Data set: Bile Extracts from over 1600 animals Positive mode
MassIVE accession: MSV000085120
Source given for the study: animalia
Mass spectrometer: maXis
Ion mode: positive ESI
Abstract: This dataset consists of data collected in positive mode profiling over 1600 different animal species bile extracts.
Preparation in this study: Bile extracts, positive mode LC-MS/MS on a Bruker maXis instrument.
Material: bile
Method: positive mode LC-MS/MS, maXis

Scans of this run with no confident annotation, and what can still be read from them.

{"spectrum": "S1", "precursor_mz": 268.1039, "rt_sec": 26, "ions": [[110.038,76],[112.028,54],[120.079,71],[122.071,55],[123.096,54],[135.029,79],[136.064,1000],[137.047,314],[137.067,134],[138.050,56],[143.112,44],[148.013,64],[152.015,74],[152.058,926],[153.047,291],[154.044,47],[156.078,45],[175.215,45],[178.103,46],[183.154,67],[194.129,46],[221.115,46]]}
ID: Ion C10H14N5O4+, likely [M+H]+ of C10H13N5O4; structure open.

{"spectrum": "S2", "precursor_mz": 254.1610, "rt_sec": 27, "ions": [[98.065,26],[99.074,16],[108.084,19],[122.068,17],[125.073,144],[136.064,76],[137.048,59],[156.077,17],[163.118,21],[166.129,20],[167.074,27],[167.119,310],[168.123,29],[169.138,22],[177.105,21],[185.060,21],[191.118,26],[194.131,54],[195.113,1000,"C10H15N2O2+ (CH5N3 lost)"],[196.119,179],[197.120,26],[237.136,18]]}
ID: Tentatively Verpacamide A, NC(N)=NCCCC1NC(=O)C2CCCN2C1=O or a related isomer (C11H19N5O2, [M+H]+). This scan alone may not settle the call. Estimated probability 0.56.
Chance of each structure for C11H19N5O2 [M+H]+: Verpacamide A, NC(N)=NCCCC1NC(=O)C2CCCN2C1=O (56%); other (44%)

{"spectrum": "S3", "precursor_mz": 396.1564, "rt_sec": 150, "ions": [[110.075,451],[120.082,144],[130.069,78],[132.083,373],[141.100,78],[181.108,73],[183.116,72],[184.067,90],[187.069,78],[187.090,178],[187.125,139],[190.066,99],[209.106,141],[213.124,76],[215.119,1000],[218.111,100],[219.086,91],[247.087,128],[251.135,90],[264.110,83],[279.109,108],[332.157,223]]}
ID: No formula scored well. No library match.
